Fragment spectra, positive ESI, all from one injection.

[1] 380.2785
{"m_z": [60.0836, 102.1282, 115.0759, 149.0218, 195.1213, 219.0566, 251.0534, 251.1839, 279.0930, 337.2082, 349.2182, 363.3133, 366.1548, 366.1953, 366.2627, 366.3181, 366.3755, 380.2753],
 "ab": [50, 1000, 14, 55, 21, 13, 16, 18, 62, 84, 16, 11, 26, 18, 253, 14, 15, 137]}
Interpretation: Formula candidates: C22H38NO4+ 0.67. Under C22H38NO4+: assigned ions: 366.2627 C21H36NO4+, 102.1282 C6H16N+. Elutes at 408 s.

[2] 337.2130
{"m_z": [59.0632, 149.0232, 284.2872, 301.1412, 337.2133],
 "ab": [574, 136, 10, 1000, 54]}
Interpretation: Likely metal adduct ion. Elutes at 390 s.

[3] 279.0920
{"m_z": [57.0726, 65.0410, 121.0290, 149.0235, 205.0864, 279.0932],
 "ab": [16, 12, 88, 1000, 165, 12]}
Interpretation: Formula candidates: C10H20N2O3PS+ 0.27. Elutes at 400 s.

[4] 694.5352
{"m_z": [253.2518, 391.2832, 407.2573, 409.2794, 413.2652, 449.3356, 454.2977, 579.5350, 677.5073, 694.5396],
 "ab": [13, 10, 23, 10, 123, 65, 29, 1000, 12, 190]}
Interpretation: Best ion formula, uncertain: C37H77NO8P+. A better scan would help confirm this. Elutes at 402 s.

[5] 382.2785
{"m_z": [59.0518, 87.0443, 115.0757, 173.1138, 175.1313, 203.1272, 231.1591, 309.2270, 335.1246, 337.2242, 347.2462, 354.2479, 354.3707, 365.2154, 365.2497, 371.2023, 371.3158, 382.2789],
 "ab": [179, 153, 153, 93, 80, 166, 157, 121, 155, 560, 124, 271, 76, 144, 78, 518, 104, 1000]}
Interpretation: Mass differences fit C2H4 to 354.2479. Fragments with one fitting formula: 115.0757 C6H11O2+, 87.0443 C4H7O2+. Elutes at 396 s.

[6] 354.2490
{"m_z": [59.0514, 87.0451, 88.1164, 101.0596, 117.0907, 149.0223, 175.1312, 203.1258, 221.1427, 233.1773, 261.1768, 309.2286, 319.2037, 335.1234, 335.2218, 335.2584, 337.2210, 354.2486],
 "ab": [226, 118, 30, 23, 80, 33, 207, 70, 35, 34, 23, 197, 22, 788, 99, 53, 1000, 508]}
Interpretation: Best ion formula, uncertain: C16H36NO7+. This spectrum alone may not be enough to confirm it. Elutes at 395 s.

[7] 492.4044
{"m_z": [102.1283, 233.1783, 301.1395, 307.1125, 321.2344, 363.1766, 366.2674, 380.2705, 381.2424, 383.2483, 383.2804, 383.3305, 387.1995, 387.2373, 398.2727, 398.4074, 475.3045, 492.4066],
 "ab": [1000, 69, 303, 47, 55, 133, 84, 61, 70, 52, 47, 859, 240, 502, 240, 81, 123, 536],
 "ann": ["C6H16N+", "", "", "", "", "", "", "", "", "", "", "C27H43O+ (loss of C3H11NO3)", "", "", "", "", "", "C30H54NO4+ precursor"]}
Interpretation: Best ion formula, uncertain: C30H54NO4+. Elutes at 409 s.

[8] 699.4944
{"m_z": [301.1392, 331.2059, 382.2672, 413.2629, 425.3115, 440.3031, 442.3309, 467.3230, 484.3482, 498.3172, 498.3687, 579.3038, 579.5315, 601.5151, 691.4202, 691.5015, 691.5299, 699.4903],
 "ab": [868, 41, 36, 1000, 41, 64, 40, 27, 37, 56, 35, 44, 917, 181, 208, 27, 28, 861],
 "ann": ["", "", "", "", "", "", "", "", "", "", "", "", "C35H72NaO4+ (loss of C2HO4P)", "C37H70NaO4+ (loss of H3PO4)", "", "", "", "C37H73NaO8P+ precursor"]}
Interpretation: Best ion formula, uncertain: C37H73NaO8P+. A better scan would help confirm this. Elutes at 406 s.

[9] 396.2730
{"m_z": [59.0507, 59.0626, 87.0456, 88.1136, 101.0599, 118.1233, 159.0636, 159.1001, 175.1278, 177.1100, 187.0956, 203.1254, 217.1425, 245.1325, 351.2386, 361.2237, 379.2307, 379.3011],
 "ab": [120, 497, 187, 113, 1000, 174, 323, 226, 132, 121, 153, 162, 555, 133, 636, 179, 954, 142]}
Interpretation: Fragments with one fitting formula: 118.1233 C6H16NO+, 101.0599 C5H9O2+. Elutes at 385 s.

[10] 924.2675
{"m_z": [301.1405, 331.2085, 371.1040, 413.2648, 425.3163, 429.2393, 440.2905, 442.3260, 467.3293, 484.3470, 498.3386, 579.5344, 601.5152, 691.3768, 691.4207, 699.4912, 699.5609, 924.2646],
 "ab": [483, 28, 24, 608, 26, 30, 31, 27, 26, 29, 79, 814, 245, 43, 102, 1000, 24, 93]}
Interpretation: Likely siloxane background ion. A better scan would help confirm this. Elutes at 407 s.

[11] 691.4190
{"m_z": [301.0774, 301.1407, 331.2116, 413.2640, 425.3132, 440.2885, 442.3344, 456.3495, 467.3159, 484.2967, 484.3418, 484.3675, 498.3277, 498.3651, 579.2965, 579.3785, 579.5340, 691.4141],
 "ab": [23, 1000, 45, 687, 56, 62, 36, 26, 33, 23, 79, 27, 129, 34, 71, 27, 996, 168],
 "ann": ["", "C16H22NaO4+", "C17H31O6+", "C24H38NaO4+", "", "", "", "", "", "", "", "", "", "", "", "", "", "C40H60NaO8+ precursor"]}
Interpretation: Best ion formula, uncertain: C40H60NaO8+. Elutes at 406 s.

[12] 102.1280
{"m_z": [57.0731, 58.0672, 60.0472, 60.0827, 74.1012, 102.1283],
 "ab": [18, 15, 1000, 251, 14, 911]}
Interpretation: Best ion formula, uncertain: C6H16N+. Some main peaks are unassigned, so the spectrum may be mixed. Elutes at 405 s.

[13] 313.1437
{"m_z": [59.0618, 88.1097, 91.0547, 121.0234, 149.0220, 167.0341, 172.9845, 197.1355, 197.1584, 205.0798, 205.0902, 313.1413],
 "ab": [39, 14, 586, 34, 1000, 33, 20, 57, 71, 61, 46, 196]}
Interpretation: Ion formula C19H21O4+; adduct and structure open. A better scan would help confirm this. Elutes at 405 s.

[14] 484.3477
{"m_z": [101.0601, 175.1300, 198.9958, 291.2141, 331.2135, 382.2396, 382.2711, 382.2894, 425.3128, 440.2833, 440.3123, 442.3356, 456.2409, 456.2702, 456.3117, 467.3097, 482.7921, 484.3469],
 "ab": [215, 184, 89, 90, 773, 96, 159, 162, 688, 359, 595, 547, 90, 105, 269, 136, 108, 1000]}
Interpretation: Mass differences fit C2H2O to 442.3356. Fragments with one fitting formula: 101.0601 C5H9O2+. Elutes at 406 s.

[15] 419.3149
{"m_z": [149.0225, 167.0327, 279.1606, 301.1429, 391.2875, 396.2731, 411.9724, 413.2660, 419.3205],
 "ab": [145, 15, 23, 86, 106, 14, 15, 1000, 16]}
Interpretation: Best ion formula, uncertain: C26H43O4+. This spectrum alone may not be enough to confirm it. Some main peaks are unassigned, so the spectrum may be mixed. Elutes at 401 s.

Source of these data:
Organism: Mus musculus
Run type: standard
Material: lipid standards
Method: QTOF positive mode
Study: Metabolomics Workbench ST000681 - GNPS - Retinal tissue knockout to study efflux of cholesterol (AGCA1/G1 double KO - TY and LysM cre)
Tags: Metabolomics Workbench, ST000681, MS analysis
Accession: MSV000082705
